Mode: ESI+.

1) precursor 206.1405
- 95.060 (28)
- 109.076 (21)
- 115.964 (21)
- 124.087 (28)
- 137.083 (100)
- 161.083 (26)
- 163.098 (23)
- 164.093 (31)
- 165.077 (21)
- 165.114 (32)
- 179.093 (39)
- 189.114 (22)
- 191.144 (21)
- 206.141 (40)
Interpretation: Ion formula probably C10H16N5+. (p = 0.68). It comes off at 7.8 min.
Peak formulas, by exact mass: 95.060: C5H7N2+ | 109.076: C6H9N2+ (loss of C4H7N3) | 124.087: C6H10N3+ (loss of C4H6N2) | 137.083: C6H9N4+ (loss of C4H7N) | 161.083: C8H9N4+ (loss of C2H7N) | 163.098: C8H11N4+ (loss of C2H5N) | 164.093: C7H10N5+ (loss of C3H6) | 165.114: C8H13N4+ (loss of C2H3N) | 189.114: C10H13N4+ (loss of NH3) | 206.141: precursor

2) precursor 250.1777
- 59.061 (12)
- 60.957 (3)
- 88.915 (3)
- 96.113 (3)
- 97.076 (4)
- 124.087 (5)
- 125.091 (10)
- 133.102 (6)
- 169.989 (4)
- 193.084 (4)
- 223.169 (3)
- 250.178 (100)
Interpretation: Ion formula C13H25NNaO2+; adduct and structure open. Another ion of the same compound would help confirm this. It comes off at 8.2 min.

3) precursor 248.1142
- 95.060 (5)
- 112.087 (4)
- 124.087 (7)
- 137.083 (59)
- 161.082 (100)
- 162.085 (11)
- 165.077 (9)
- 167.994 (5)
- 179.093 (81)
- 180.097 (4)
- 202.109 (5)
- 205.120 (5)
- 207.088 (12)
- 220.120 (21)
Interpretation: Ion formula probably C11H14N5O2+. (p = 0.61). It comes off at 8.1 min.
Peak formulas, by exact mass: 95.060: C5H7N2+ | 112.087: C5H10N3+ | 124.087: C6H10N3+ | 137.083: C6H9N4+ | 161.082: C8H9N4+ (loss of C3H5NO2) | 165.077: C7H9N4O+ (loss of C4H5NO) | 179.093: C8H11N4O+ (loss of C3H3NO) | 202.109: C10H12N5+ (loss of CH2O2) | 207.088: C9H11N4O2+ (loss of C2H3N) | 220.120: C10H14N5O+ (loss of CO)

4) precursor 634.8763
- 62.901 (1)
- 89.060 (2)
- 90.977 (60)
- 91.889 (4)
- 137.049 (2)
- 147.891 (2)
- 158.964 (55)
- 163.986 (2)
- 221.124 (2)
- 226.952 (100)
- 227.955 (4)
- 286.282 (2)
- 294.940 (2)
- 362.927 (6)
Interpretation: Likely inorganic or metal-containing ion. (p = 0.80). It comes off at 8.3 min.

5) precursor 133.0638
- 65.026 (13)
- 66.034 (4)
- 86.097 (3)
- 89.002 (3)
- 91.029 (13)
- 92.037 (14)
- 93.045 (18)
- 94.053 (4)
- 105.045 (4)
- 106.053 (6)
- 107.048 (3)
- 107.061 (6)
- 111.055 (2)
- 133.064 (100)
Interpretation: Mass differences fit HCN to 106.053. Small ions: 105.045 C6H5N2+, 93.045 C5H5N2+, 91.029 C5H3N2+, 86.097 C5H12N+, 66.034 C4H4N+. Often a marker: 86.097 (leucine or isoleucine immonium); isomers are possible. It comes off at 8.0 min.

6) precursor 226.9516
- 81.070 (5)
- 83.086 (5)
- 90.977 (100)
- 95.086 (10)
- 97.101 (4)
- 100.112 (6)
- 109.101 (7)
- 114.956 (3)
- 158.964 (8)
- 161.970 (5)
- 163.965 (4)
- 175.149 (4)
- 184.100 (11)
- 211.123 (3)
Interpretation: Likely salt cluster ion: C3H3O6Na4+. (p = 0.97). It comes off at 8.2 min.

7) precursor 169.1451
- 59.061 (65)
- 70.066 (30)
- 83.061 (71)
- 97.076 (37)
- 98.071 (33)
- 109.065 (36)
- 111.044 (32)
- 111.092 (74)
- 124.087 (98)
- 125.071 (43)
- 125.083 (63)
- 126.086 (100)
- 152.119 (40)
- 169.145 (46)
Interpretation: C8H17N4+; most likely C8H16N4 as [M+H]+. No structure assigned. (p = 0.79). It comes off at 8.0 min.
Peak formulas, by exact mass: 59.061: C2H7N2+ | 70.066: C4H8N+ (loss of C4H9N3) | 83.061: C4H7N2+ (loss of C4H10N2) | 97.076: C5H9N2+ (loss of C3H8N2) | 98.071: C4H8N3+ (loss of C4H9N) | 111.092: C6H11N2+ (loss of C2H6N2) | 124.087: C6H10N3+ (loss of C2H7N) | 125.083: C5H9N4+ (loss of C3H8) | 152.119: C8H14N3+ (loss of NH3) | 169.145: precursor

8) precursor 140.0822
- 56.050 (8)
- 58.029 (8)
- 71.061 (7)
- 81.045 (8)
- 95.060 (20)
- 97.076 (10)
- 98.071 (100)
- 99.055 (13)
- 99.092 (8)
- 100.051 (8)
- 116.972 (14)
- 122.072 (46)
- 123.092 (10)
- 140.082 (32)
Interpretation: C6H10N3O+; most likely C6H9N3O as [M+H]+. No structure assigned. (p = 0.85). It comes off at 7.9 min.
Peak formulas, by exact mass: 56.050: C3H6N+ (loss of C3H4N2O) | 58.029: C2H4NO+ (loss of C4H6N2) | 71.061: C3H7N2+ (loss of C3H3NO) | 81.045: C4H5N2+ (loss of C2H5NO) | 95.060: C5H7N2+ (loss of CH3NO) | 97.076: C5H9N2+ (loss of HNCO) | 98.071: C4H8N3+ (loss of C2H2O) | 99.055: C4H7N2O+ (loss of C2H3N) | 100.051: C3H6N3O+ (loss of C3H4) | 122.072: C6H8N3+ (loss of H2O) | 140.082: precursor

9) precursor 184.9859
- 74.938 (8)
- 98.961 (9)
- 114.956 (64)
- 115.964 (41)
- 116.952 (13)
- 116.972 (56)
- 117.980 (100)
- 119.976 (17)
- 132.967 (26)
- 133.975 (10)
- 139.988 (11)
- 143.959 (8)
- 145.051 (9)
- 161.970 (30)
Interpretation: Likely inorganic or metal-containing ion. This scan alone may not settle the call. (p = 0.78). It comes off at 7.9 min.

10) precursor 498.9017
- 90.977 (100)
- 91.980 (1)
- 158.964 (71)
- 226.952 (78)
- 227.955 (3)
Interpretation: Likely salt cluster ion: C7H3O10F6Na6+. (p = 0.96). It comes off at 8.2 min.

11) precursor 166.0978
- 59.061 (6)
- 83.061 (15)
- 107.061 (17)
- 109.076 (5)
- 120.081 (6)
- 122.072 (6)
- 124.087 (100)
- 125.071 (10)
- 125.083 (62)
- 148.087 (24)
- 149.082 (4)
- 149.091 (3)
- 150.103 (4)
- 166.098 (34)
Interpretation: C8H12N3O+; most likely C8H11N3O as [M+H]+. No structure assigned. (p = 0.89). It comes off at 8.2 min.
Peak formulas, by exact mass: 59.061: C2H7N2+ | 83.061: C4H7N2+ (loss of C4H5NO) | 107.061: C6H7N2+ (loss of C2H5NO) | 109.076: C6H9N2+ (loss of C2H3NO) | 122.072: C6H8N3+ (loss of C2H4O) | 124.087: C6H10N3+ (loss of C2H2O) | 125.071: C6H9N2O+ (loss of C2H3N) | 148.087: C8H10N3+ (loss of H2O) | 166.098: precursor
Candidates for C8H11N3O [M+H]+, with the chance of each: N-(2,5-dimethylpyrimidin-4-yl)acetamide, CC(=O)Nc1nc(C)ncc1C (in silico), p=0.09 | CC(=O)Nc1cnc(C)nc1C (in silico), p=0.04 | CC(=O)Nc1nc(C)cnc1C (in silico), p=0.04 | something else, p=0.83

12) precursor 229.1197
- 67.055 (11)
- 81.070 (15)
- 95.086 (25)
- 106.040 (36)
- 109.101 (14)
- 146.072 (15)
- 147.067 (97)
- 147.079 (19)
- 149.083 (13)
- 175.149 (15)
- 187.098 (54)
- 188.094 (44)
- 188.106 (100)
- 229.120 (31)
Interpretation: Ion formula probably C11H13N6+. This spectrum alone may not be enough to confirm it. (p = 0.68). It comes off at 7.9 min.
Peak formulas, by exact mass: 67.055: C5H7+ | 81.070: C6H9+ | 95.086: C7H11+ | 106.040: C5H4N3+ | 146.072: C8H8N3+ (loss of C3H5N3) | 147.067: C7H7N4+ (loss of C4H6N2) | 147.079: C8H9N3+• | 149.083: C7H9N4+ (loss of C4H4N2) | 187.098: C10H11N4+ (loss of CH2N2) | 188.094: C9H10N5+ (loss of C2H3N) | 188.106: C10H12N4+• | 229.120: precursor

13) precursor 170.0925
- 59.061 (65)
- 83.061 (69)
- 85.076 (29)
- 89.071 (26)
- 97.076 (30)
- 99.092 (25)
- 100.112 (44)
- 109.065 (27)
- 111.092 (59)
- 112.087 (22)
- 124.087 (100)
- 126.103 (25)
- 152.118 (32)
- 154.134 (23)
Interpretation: C7H12N3O2+; most likely C7H11N3O2 as [M+H]+. No structure assigned. (p = 0.79). It comes off at 8.0 min.
Peak formulas, by exact mass: 59.061: C2H7N2+ | 83.061: C4H7N2+ (loss of C3H5NO2) | 85.076: C4H9N2+ (loss of C3H3NO2) | 89.071: C3H9N2O+ (loss of C4H3NO) | 97.076: C5H9N2+ (loss of C2H3NO2) | 99.092: C5H11N2+ (loss of C2HNO2) | 111.092: C6H11N2+ (loss of CHNO2) | 112.087: C5H10N3+ (loss of C2H2O2) | 124.087: C6H10N3+ (loss of CH2O2) | 126.103: C6H12N3+ (loss of CO2)
Candidates, with the chance of each: 1-Methyl-L-histidine, Cn1cnc(CC(N)C(=O)O)c1 as [M+H]+, p=0.06 | 3-methylhistidine, C[n+]1c[nH]cc1CC(N)C(=O)O as [M+H]+, p=0.06 | 2-(1H-imidazol-5-ylmethylamino)propanoic acid, CC(NCc1cnc[nH]1)C(=O)O as [M+H]+, p=0.04 | something else, p=0.84

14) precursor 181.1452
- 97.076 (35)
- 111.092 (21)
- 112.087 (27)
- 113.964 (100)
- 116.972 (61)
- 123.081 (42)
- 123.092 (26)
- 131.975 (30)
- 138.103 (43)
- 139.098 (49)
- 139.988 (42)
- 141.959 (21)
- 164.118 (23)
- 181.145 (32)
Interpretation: Ion formula C9H17N4+; adduct and structure open. Another ion of the same compound would help confirm this. (p = 0.93). It comes off at 8.0 min.
Peak formulas, by exact mass: 97.076: C5H9N2+ (loss of C4H8N2) | 111.092: C6H11N2+ (loss of C3H6N2) | 112.087: C5H10N3+ (loss of C4H7N) | 123.092: C7H11N2+ (loss of C2H6N2) | 138.103: C7H12N3+ (loss of C2H5N) | 139.098: C6H11N4+ (loss of C3H6) | 164.118: C9H14N3+ (loss of NH3) | 181.145: precursor

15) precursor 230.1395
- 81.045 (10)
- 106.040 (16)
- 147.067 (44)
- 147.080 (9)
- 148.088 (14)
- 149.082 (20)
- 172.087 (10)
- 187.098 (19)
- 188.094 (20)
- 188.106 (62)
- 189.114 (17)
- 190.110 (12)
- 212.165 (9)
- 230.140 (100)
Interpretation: C12H16N5+; most likely C12H15N5 as [M+H]+. No structure assigned. This scan alone may not settle the call. (p = 0.73). It comes off at 8.2 min.
Peak formulas, by exact mass: 81.045: C4H5N2+ | 106.040: C5H4N3+ | 147.067: C7H7N4+ (loss of C5H9N) | 147.080: C8H9N3+• | 148.088: C8H10N3+ (loss of C4H6N2) | 149.082: C7H9N4+ (loss of C5H7N) | 172.087: C10H10N3+ (loss of C2H6N2) | 187.098: C10H11N4+ (loss of C2H5N) | 188.094: C9H10N5+ (loss of C3H6) | 188.106: C10H12N4+• | 189.114: C10H13N4+ (loss of C2H3N) | 230.140: precursor

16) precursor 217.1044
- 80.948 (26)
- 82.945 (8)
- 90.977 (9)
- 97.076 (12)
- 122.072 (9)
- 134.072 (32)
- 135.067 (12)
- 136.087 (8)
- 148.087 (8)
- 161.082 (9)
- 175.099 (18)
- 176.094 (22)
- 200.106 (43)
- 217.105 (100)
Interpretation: Small ions: 148.087 C8H10N3+, 136.087 C7H10N3+, 135.067 C6H7N4+, 134.072 C7H8N3+, 122.072 C6H8N3+, 97.076 C5H9N2+. It comes off at 8.2 min.

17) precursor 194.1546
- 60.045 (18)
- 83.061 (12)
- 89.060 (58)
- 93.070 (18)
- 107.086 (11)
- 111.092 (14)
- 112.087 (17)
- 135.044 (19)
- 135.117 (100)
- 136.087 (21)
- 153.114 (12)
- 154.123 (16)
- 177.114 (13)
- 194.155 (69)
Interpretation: C12H20NO+; most likely C12H19NO as [M+H]+. No structure assigned. This scan alone may not settle the call. (p = 0.77). It comes off at 8.2 min.
Peak formulas, by exact mass: 60.045: C2H6NO+ | 93.070: C7H9+ | 107.086: C8H11+ (loss of C4H9NO) | 135.117: C10H15+ (loss of C2H5NO) | 154.123: C9H16NO+ (loss of C3H4) | 194.155: precursor

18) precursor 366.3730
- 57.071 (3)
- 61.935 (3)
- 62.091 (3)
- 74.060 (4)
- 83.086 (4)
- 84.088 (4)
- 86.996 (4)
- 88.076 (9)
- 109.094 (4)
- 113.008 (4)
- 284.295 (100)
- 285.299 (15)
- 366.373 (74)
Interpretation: [M+H]+ of C24H47NO; probably N-cyclohexyloctadecanamide, CCCCCCCCCCCCCCCCCC(=O)NC1CCCCC1 or a near isomer. (p = 0.77). It comes off at 7.9 min.
Peak formulas, by exact mass: 88.076: C4H10NO+ | 284.295: C18H38NO+ (loss of C6H10) | 366.373: precursor
Candidates for C24H47NO [M+H]+, with the chance of each: N-cyclohexyloctadecanamide, CCCCCCCCCCCCCCCCCC(=O)NC1CCCCC1, p=0.77 | something else, p=0.23

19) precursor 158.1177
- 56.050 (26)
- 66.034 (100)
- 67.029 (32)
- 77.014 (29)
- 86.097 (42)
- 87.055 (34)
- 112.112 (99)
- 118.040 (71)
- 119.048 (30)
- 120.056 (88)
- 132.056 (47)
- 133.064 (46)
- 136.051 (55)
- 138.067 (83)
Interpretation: C8H16NO2+; most likely C8H15NO2 as [M+H]+. No structure assigned. Much of the strong signal is not assigned to this ion. It comes off at 7.9 min.

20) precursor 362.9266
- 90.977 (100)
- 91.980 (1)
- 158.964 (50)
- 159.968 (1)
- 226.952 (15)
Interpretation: Likely salt cluster ion: C5H5O10Na6+. (p = 0.94). It comes off at 8.2 min.

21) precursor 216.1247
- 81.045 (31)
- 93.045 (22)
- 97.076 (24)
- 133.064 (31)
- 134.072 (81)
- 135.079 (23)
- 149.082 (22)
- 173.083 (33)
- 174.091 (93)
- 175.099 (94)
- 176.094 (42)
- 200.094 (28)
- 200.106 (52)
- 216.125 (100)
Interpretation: Ion formula C11H14N5+; adduct and structure open. This scan alone may not settle the call. (p = 0.94). It comes off at 7.8 min.
Peak formulas, by exact mass: 81.045: C4H5N2+ | 93.045: C5H5N2+ | 97.076: C5H9N2+ | 133.064: C7H7N3+• | 134.072: C7H8N3+ (loss of C4H6N2) | 135.079: C7H9N3+• | 149.082: C7H9N4+ (loss of C4H5N) | 173.083: C9H9N4+ (loss of C2H5N) | 174.091: C9H10N4+• | 175.099: C9H11N4+ (loss of C2H3N) | 176.094: C8H10N5+ (loss of C3H4) | 200.094: C10H10N5+ (loss of CH4) | 200.106: C11H12N4+• | 216.125: precursor

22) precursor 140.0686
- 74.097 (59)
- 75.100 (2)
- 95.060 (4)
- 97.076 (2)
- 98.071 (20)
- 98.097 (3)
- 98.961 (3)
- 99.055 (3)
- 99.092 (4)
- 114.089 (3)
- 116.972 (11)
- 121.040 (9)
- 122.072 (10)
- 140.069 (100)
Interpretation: Small ions: 99.055 C4H7N2O+, 98.071 C4H8N3+, 95.060 C5H7N2+. It comes off at 8.2 min.

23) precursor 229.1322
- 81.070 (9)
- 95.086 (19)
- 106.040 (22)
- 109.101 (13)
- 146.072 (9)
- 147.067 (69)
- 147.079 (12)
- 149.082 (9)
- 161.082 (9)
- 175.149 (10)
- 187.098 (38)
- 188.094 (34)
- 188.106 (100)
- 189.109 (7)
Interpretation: Small ions: 161.082 C8H9N4+, 109.101 C8H13+, 95.086 C7H11+, 81.070 C6H9+. It comes off at 8.0 min.

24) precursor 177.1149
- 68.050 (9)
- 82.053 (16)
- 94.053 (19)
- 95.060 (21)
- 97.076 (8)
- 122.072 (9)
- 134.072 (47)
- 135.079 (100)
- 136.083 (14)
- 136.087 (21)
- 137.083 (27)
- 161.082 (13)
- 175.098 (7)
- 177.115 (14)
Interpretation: Small ions: 161.082 C8H9N4+, 137.083 C6H9N4+, 136.087 C7H10N3+, 134.072 C7H8N3+, 122.072 C6H8N3+, 97.076 C5H9N2+, 95.060 C5H7N2+, 68.050 C4H6N+. It comes off at 8.0 min.

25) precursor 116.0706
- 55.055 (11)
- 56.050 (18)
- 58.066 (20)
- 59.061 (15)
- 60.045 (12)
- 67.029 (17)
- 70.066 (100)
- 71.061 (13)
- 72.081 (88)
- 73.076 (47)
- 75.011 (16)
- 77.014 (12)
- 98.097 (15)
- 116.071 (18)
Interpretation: Tentatively Proline, O=C(O)C1CCCN1 (C5H9NO2, [M+H]+). (p = 0.70). It comes off at 8.0 min.
Peak formulas, by exact mass: 55.055: C4H7+ (loss of CH3NO2) | 56.050: C3H6N+ (loss of C2H4O2) | 58.066: C3H8N+ (loss of C2H2O2) | 60.045: C2H6NO+ (loss of C3H4O) | 70.066: C4H8N+ (loss of CH2O2) | 72.081: C4H10N+ (loss of CO2) | 116.071: precursor
Candidates for C5H9NO2 [M+H]+, with the chance of each: Proline, O=C(O)C1CCCN1, p=0.70 | 2-(prop-1-enylamino)acetic acid, CC=CNCC(=O)O, p=0.05 | something else, p=0.25

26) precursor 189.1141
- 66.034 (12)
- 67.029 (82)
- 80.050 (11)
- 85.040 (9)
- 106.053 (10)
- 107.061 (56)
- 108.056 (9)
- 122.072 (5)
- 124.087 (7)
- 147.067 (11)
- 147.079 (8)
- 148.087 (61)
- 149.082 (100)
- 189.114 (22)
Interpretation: Ion formula probably C10H13N4+. (p = 0.69). It comes off at 7.8 min.
Peak formulas, by exact mass: 66.034: C4H4N+ | 67.029: C3H3N2+ | 80.050: C5H6N+ | 106.053: C6H6N2+• | 107.061: C6H7N2+ (loss of C4H6N2) | 108.056: C5H6N3+ (loss of C5H7N) | 122.072: C6H8N3+ (loss of C4H5N) | 124.087: C6H10N3+ (loss of C4H3N) | 147.067: C7H7N4+ (loss of C3H6) | 148.087: C8H10N3+ (loss of C2H3N) | 149.082: C7H9N4+ (loss of C3H4) | 189.114: precursor

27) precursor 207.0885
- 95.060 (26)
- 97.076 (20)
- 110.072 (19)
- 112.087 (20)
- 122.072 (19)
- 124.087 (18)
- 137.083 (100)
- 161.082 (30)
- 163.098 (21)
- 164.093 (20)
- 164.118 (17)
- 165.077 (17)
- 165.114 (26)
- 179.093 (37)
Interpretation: Ion formula probably C9H11N4O2+. (p = 0.59). It comes off at 7.8 min.
Peak formulas, by exact mass: 95.060: C5H7N2+ | 97.076: C5H9N2+ | 110.072: C5H8N3+ (loss of C4H3NO2) | 122.072: C6H8N3+ (loss of C3H3NO2) | 124.087: C6H10N3+ (loss of C3HNO2) | 137.083: C6H9N4+ (loss of C3H2O2) | 161.082: C8H9N4+ (loss of CH2O2) | 163.098: C8H11N4+ (loss of CO2) | 165.077: C7H9N4O+ (loss of C2H2O) | 179.093: C8H11N4O+ (loss of CO)

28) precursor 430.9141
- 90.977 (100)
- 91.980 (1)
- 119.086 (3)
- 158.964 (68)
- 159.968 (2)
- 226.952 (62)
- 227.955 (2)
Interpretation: Likely salt cluster ion: C6H6O12Na7+. (p = 0.84). It comes off at 8.2 min.

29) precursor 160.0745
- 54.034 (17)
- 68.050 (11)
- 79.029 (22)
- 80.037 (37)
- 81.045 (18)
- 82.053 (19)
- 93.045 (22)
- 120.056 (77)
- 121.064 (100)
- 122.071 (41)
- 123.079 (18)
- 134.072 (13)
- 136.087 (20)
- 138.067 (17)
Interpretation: Small ions: 120.056 C6H6N3+, 93.045 C5H5N2+, 68.050 C4H6N+, 54.034 C3H4N+. It comes off at 7.9 min.

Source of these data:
Organism or sample type: Homo sapiens
Mass spectrometer: Q Exactive
Preparation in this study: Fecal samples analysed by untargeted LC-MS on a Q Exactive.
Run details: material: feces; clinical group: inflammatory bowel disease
Project: IBD Stool Samples Metabolomics
